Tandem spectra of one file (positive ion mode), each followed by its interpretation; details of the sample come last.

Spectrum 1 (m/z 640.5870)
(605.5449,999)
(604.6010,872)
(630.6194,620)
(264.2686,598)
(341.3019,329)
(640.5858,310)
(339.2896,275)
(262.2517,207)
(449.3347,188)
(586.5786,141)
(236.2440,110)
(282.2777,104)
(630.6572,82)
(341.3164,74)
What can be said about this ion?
Composition C39H78NO5+; not identified further. A better scan would help confirm this. It comes off at 513 s.

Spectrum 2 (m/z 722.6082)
(369.3513,999) C27H45+
(149.0226,397) C8H5O3+
(645.4404,289)
(722.6072,220) C47H80NO4+ precursor
(391.2845,201) C24H39O4+
(645.6349,118)
(167.0341,95) C8H7O4+
(663.6479,84)
(645.5615,74) C45H73O2+ (C2H7NO2 lost)
(209.0817,73) C11H13O4+
(191.0699,65) C11H11O3+
(279.1607,63) C16H23O4+
(663.4493,57)
(161.1312,49)
Identity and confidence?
Likely formula C47H76O4 ([M+NH4]+, ion C47H80NO4+). (p = 0.76). It comes off at 528 s.

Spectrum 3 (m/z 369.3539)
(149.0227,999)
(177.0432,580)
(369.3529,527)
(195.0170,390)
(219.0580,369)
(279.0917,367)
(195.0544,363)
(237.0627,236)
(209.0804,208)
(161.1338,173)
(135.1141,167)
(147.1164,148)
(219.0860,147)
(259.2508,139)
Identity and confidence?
Best ion formula, uncertain: C27H45+. A better scan would help confirm this. Some main peaks are unassigned, so the spectrum may be mixed. It comes off at 510 s.

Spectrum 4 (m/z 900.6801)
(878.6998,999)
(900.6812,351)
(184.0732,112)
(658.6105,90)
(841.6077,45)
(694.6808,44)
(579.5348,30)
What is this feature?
Best ion formula, uncertain: C52H96NNaO7P+. This ion alone may not settle the call. Some main peaks are unassigned, so the spectrum may be mixed. It comes off at 524 s.

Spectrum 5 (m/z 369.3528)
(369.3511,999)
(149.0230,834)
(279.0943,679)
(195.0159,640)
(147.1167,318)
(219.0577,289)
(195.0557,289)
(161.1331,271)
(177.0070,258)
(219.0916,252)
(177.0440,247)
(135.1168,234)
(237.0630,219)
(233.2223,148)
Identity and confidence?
Composition C27H45+; not identified further. A better scan would help confirm this. Some main peaks are unassigned, so the spectrum may be mixed. It comes off at 531 s.

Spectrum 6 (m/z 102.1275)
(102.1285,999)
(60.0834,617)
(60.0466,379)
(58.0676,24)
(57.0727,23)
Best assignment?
Best ion formula, uncertain: C6H16N+. It comes off at 512 s.

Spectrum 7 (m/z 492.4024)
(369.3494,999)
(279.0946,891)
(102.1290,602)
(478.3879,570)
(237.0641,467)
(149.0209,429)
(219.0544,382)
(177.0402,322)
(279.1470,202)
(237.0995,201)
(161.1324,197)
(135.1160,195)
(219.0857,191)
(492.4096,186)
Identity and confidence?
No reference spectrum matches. Formula: undetermined. Small ions: 161.1324 C12H17+. It comes off at 510 s.

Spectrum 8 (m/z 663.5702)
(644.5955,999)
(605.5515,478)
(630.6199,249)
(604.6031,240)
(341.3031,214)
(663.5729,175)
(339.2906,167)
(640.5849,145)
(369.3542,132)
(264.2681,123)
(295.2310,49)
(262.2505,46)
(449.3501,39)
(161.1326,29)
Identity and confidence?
Composition C45H75O3+; not identified further. A better scan would help confirm this. Some main peaks are unassigned, so the spectrum may be mixed. It comes off at 513 s.

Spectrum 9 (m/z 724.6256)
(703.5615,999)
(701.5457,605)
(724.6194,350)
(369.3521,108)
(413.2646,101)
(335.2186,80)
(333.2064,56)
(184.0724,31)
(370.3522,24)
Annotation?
Best ion formula, uncertain: C47H82NO4+. A better scan would help confirm this. Some main peaks are unassigned, so the spectrum may be mixed. It comes off at 531 s.

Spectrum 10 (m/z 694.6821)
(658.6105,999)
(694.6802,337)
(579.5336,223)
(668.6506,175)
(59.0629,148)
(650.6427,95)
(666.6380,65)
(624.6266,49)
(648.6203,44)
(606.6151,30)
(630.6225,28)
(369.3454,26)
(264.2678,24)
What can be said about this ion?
Reads as inorganic or metal-containing ion. (p = 0.80). It comes off at 524 s.

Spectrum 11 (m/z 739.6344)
(739.6348,999) C47H83N2O4+ precursor
(369.3517,767) C27H45+
(698.6086,234) C45H80NO4+ (C2H3N lost)
(59.0630,228)
(722.6096,136) C47H80NO4+ (NH3 lost)
(706.6824,83)
(670.6084,54)
(663.5670,48) C45H75O3+ (C2H8N2O lost)
(687.5651,34)
(319.2253,29)
(644.5940,29)
(370.3560,28)
(243.2106,22)
(301.2156,22)
Annotation?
Best ion formula, uncertain: C47H83N2O4+. This ion alone may not settle the call. (p = 0.83). It comes off at 514 s.

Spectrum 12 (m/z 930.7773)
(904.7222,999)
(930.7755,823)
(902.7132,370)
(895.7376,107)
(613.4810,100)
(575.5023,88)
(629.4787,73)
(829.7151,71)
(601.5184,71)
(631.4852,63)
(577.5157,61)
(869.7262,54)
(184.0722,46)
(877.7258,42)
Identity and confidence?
Composition C57H104NO8+; not identified further. A better scan would help confirm this. Some main peaks are unassigned, so the spectrum may be mixed. It comes off at 527 s.

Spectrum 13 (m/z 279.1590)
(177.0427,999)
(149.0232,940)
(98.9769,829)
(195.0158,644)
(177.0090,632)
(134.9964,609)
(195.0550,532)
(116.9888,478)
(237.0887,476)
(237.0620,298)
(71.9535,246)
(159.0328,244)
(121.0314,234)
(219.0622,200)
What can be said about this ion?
Composition C16H23O4+; not identified further. Some main peaks are unassigned, so the spectrum may be mixed. It comes off at 530 s.

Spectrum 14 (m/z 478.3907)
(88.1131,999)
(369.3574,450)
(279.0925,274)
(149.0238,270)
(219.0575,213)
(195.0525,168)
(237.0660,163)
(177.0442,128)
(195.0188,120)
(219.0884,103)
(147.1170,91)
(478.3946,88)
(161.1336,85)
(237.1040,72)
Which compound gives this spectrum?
Composition C29H52NO4+; not identified further. A better scan would help confirm this. It comes off at 510 s.

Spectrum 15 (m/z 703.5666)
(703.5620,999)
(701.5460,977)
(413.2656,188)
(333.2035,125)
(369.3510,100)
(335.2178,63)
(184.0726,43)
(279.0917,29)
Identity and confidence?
Best ion formula, uncertain: C45H76NaO4+. This ion alone may not settle the call. It comes off at 531 s.

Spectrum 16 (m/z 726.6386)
(726.6370,999) C47H84NO4+ precursor
(369.3517,724) C27H45+
(645.4465,132)
(645.6377,80)
(722.6042,77)
(391.2841,76) C24H39O4+
(149.0237,70) C8H5O3+
(663.5667,64)
(705.5022,58)
(722.5049,52)
(722.6309,42)
(663.4542,38)
(370.3588,28)
(687.5715,28)
What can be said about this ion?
Tentatively the lipid CE 20:2;O2 (C47H80O4, [M+NH4]+). (p = 0.56). It comes off at 528 s.

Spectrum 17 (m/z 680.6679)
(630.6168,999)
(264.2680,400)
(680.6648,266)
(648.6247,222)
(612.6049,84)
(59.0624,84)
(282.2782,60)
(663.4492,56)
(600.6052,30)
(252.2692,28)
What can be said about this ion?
Reads as inorganic or metal-containing ion. A better scan would help confirm this. (p = 0.77). It comes off at 511 s.

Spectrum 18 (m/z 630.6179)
(604.6035,999) C40H78NO2+ (C2H2 lost)
(630.6182,801) C42H80NO2+ precursor
(264.2706,465)
(449.3421,386)
(236.2369,246) C16H30N+
(586.5781,85)
(604.6370,57)
(262.2621,28)
What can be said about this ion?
Best ion formula, uncertain: C42H80NO2+. (p = 0.59). It comes off at 513 s.

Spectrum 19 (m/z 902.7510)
(829.7146,999) C52H95NO6+•
(825.6964,434) C53H93O6+ (C2H7NO2 lost)
(629.4764,366) C39H65O6+
(739.6343,277) C52H83O2+
(575.5038,220) C37H67O4+
(605.4776,203) C37H65O6+
(184.0730,171) C9H12O4+•
(860.7327,159) C53H98NO7+ (C2H2O lost)
(750.6364,76)
(885.7136,71) C55H97O8+ (NH3 lost)
(631.4938,69) C39H67O6+
(293.2122,67) C18H29O3+
(737.6180,66)
(597.4879,63) C39H65O4+
What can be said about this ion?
Composition C55H100NO8+; not identified further. Class: Glycerolipids. A better scan would help confirm this. (p = 0.92). It comes off at 527 s.

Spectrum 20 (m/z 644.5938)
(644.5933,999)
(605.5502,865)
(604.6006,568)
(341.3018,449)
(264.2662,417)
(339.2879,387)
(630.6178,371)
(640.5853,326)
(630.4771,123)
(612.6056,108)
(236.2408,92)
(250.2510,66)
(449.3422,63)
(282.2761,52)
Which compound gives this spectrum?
Best ion formula, uncertain: C40H79NNaO3+. It comes off at 513 s.

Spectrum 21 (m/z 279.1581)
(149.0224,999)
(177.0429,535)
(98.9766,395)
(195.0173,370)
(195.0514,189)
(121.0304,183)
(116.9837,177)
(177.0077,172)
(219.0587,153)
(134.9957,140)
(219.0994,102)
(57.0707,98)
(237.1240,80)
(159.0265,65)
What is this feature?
Likely formula C16H22O4 ([M+H]+, ion C16H23O4+). Some main peaks are unassigned, so the spectrum may be mixed. It comes off at 510 s.

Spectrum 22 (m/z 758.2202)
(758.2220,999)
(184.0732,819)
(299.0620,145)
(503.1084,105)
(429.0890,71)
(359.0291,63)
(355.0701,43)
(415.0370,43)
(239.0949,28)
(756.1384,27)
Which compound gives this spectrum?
Reads as siloxane background ion. (p = 0.95). It comes off at 520 s.

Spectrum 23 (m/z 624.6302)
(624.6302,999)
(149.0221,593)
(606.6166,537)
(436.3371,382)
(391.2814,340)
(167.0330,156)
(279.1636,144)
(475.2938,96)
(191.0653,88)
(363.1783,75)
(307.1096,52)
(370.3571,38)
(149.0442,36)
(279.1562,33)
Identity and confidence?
Best ion formula, uncertain: C40H82NO3+. It comes off at 523 s.

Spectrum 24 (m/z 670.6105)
(644.5939,999)
(670.6097,977) C42H81NNaO3+ precursor
(605.5486,665)
(369.3521,378)
(604.6023,289)
(630.6178,279)
(339.2910,222) C21H39O3+
(663.5662,173)
(264.2687,163) C18H34N+
(341.3044,126) C21H41O3+
(640.5884,84)
(623.5521,64)
(295.2244,58) C16H32NaO3+
(644.5209,54)
Best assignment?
Likely formula C42H81NO3 ([M+Na]+, ion C42H81NNaO3+). A better scan would help confirm this. (p = 0.81). It comes off at 514 s.

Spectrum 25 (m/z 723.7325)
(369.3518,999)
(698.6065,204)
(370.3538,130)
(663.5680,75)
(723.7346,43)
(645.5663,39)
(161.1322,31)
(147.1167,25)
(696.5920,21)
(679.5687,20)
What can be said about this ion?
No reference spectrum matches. Formula candidates: C46H95N2O3+ 0.26. It comes off at 526 s.

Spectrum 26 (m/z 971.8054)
(971.8019,999) C59H107N2O8+ precursor
(932.7869,832) C57H106NO8+ (C2HN lost)
(815.6974,758) C51H93NO6+•
(841.7099,611) C57H93O4+
(932.6992,474)
(897.7450,67)
(59.0626,56)
(184.0728,43)
(615.4922,37) C34H67N2O7+
(773.6146,36)
(603.5293,30)
(897.6993,29)
(614.4829,29)
(797.6906,26)
Identity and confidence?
Best ion formula, uncertain: C59H107N2O8+. This ion alone may not settle the call. (p = 0.56). It comes off at 517 s.

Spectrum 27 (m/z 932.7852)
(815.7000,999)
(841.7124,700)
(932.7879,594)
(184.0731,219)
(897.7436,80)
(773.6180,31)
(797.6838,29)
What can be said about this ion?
Best ion formula, uncertain: C57H104NO8+. The selected precursor is its M+2 isotope peak. (p = 0.55). It comes off at 517 s.

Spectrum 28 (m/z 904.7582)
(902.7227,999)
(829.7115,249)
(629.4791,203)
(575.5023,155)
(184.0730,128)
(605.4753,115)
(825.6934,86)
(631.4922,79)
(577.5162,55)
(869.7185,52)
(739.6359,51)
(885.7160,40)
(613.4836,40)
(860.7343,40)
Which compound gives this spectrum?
Best ion formula, uncertain: C55H102NO8+. A better scan would help confirm this. It comes off at 527 s.

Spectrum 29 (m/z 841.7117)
(815.7005,999) C47H96N2O6P+ (C2H2 lost)
(184.0737,650) C5H15NO4P+
(841.7140,269) C49H98N2O6P+ precursor
(797.6902,35)
Best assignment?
Likely the lipid SM 44:2;O2 (C49H97N2O6P, [M+H]+). A better scan would help confirm this. (p = 0.81). It comes off at 516 s.

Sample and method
Sample origin: Homo sapiens
Material: plasma
Project: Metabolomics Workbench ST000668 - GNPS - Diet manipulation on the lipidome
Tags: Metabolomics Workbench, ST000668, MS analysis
